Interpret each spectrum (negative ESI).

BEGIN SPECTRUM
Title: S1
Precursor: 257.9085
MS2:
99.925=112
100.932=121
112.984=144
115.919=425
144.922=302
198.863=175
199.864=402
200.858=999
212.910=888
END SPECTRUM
Likely inorganic or metal-containing ion. Confidence 0.80. Observed at 455 s. Collision energy 21.5.

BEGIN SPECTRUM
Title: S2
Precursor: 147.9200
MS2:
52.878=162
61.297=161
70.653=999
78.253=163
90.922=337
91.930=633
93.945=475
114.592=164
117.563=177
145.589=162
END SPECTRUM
Likely inorganic or metal-containing ion. This scan alone may not settle the call. Confidence 0.78. Observed at 464 s. Collision energy 21.5.

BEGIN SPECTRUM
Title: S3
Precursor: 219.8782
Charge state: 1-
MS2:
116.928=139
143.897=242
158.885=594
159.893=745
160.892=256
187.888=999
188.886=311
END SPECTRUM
Likely inorganic or metal-containing ion. Confidence 0.80. Observed at 456 s. Collision energy 21.5.

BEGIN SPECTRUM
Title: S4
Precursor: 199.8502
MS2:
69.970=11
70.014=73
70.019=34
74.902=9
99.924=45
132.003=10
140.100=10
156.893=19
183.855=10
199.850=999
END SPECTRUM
Likely inorganic or metal-containing ion. This scan alone may not settle the call. Confidence 0.78. Observed at 455 s. Collision energy 21.5.

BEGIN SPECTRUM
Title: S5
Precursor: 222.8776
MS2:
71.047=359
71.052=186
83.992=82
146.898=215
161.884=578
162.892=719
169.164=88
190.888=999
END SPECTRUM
Likely inorganic or metal-containing ion. Confidence 0.80. Observed at 468 s. Collision energy 21.5.

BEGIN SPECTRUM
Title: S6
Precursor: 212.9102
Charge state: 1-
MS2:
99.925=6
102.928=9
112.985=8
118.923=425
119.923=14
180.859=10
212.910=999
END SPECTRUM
Likely inorganic or metal-containing ion. Confidence 0.80. Observed at 460 s. Collision energy 21.5.

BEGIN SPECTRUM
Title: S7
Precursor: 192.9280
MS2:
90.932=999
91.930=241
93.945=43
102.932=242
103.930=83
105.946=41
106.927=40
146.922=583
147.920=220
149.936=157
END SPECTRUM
Likely inorganic or metal-containing ion. Confidence 0.80. Observed at 459 s. Collision energy 21.5.

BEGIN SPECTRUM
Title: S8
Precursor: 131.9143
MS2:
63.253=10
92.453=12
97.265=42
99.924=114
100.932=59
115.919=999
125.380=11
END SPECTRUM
Likely inorganic or metal-containing ion. This scan alone may not settle the call. Confidence 0.78. Observed at 466 s. Collision energy 21.5.

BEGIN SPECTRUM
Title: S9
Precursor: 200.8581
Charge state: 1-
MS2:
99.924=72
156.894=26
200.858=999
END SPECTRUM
Likely inorganic or metal-containing ion. This scan alone may not settle the call. Confidence 0.78. Observed at 454 s. Collision energy 21.5.

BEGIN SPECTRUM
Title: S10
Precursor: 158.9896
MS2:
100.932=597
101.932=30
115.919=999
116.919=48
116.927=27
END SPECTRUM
Likely inorganic or metal-containing ion. Confidence 0.80. The spectrum may be mixed. Observed at 468 s. Collision energy 21.5.

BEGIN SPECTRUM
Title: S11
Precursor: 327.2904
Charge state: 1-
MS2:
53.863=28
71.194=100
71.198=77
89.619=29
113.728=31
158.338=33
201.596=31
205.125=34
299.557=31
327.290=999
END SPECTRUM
Best ion formula, uncertain: C20H39O3-. This scan alone may not settle the call. Observed at 463 s. Collision energy 21.5.

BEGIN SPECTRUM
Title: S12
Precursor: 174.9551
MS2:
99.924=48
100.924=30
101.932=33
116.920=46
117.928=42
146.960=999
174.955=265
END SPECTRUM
Likely inorganic or metal-containing ion. Confidence 0.80. Observed at 455 s. Collision energy 21.5.

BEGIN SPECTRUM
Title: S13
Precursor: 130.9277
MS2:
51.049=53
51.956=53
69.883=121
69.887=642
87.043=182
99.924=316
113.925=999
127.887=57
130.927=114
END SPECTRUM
Likely inorganic or metal-containing ion. Confidence 0.80. Observed at 467 s. Collision energy 21.5.

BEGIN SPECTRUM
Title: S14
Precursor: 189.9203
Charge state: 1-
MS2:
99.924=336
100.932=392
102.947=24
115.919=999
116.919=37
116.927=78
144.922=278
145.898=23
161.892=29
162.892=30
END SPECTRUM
Likely inorganic or metal-containing ion. Confidence 0.80. Observed at 467 s. Collision energy 21.5.

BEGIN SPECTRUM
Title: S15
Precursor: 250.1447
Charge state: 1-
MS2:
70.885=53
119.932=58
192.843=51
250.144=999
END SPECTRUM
Likely inorganic or metal-containing ion. This scan alone may not settle the call. Confidence 0.78. Observed at 456 s. Collision energy 21.5.

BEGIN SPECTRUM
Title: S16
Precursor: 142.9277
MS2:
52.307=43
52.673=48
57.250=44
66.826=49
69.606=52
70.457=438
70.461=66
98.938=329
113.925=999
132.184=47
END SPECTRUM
Likely inorganic or metal-containing ion. This scan alone may not settle the call. Confidence 0.78. Observed at 460 s. Collision energy 21.5.

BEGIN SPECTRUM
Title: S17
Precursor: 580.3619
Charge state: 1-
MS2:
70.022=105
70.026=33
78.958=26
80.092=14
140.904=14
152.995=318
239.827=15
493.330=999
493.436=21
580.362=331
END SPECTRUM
Probably LPS 22:0, C28H56NO9P, as [M-H]-. Confidence 0.86. Observed at 458 s. Collision energy 21.5.
Fragment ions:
  493.330: C25H50O7P- (C3H5NO2 lost)
  580.362: C28H55NO9P- precursor

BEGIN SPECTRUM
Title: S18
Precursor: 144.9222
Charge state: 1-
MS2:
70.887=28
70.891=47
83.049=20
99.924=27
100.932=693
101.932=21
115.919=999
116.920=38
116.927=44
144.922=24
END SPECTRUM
Likely inorganic or metal-containing ion. Confidence 0.80. Observed at 466 s. Collision energy 21.5.

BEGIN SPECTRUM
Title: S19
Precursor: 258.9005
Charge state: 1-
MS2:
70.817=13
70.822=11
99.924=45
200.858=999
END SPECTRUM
Likely inorganic or metal-containing ion. This scan alone may not settle the call. Confidence 0.78. Observed at 458 s. Collision energy 21.5.

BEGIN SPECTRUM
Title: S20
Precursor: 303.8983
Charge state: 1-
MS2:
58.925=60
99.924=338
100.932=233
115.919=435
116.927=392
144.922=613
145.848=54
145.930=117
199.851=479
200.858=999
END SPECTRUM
Likely inorganic or metal-containing ion. Confidence 0.80. Observed at 461 s. Collision energy 21.5.

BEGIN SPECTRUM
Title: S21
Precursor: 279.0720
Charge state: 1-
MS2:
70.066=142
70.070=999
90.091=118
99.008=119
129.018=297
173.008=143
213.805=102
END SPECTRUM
Best ion formula, uncertain: C10H15O9-. Some main peaks are unassigned, so the spectrum may be mixed. Observed at 456 s. Collision energy 21.5.

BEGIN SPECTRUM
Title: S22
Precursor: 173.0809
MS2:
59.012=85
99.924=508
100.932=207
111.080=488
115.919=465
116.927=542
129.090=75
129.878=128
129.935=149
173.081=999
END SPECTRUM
Likely inorganic or metal-containing ion. Confidence 0.80. Observed at 463 s. Collision energy 21.5.

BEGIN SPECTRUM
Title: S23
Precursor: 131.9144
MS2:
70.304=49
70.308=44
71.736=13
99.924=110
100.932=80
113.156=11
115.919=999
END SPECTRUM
Likely inorganic or metal-containing ion. This scan alone may not settle the call. Confidence 0.78. Observed at 456 s. Collision energy 21.5.

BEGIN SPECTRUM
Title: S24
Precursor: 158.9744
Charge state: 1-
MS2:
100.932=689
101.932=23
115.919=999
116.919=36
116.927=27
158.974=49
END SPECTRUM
Likely inorganic or metal-containing ion. Confidence 0.80. Observed at 456 s. Collision energy 21.5.

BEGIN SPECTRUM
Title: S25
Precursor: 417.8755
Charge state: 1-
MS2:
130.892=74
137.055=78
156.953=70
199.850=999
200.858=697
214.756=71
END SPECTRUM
Likely inorganic or metal-containing ion. Confidence 0.65. Observed at 461 s. Collision energy 21.5.

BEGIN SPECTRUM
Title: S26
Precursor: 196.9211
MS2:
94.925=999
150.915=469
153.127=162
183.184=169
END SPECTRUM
Likely inorganic or metal-containing ion. Confidence 0.65. Observed at 461 s. Collision energy 21.5.

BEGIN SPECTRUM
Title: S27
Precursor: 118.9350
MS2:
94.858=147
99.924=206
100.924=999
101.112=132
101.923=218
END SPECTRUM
Likely inorganic or metal-containing ion. This scan alone may not settle the call. Confidence 0.78. The spectrum may be mixed. Observed at 463 s. Collision energy 21.5.

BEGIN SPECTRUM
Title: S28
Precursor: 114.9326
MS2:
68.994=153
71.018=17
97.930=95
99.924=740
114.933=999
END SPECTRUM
Likely inorganic or metal-containing ion. This scan alone may not settle the call. Confidence 0.78. Observed at 455 s. Collision energy 21.5.

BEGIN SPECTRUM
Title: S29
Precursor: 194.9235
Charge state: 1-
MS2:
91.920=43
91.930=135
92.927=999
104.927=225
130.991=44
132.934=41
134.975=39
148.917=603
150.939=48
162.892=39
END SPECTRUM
Likely inorganic or metal-containing ion. Confidence 0.80. Observed at 459 s. Collision energy 21.5.

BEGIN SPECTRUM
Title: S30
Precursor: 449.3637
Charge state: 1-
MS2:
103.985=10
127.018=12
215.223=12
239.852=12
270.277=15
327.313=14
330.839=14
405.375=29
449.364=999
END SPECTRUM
Best ion formula, uncertain: C28H49O4-. Observed at 465 s. Collision energy 21.5.

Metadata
Sample origin: Solanum lycopersicum
Instrument: Thermo Q Exactive Plus Orbitrap
Study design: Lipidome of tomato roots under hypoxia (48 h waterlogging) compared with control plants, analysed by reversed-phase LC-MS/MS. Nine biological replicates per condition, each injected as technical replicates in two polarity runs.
This injection: material: roots; strain: Moneymaker; extract: isopropanol/chloroform/methanol lipid extraction; method: C30 reversed phase, negative mode; treatment: hypoxia (48 h waterlogging)
Dataset: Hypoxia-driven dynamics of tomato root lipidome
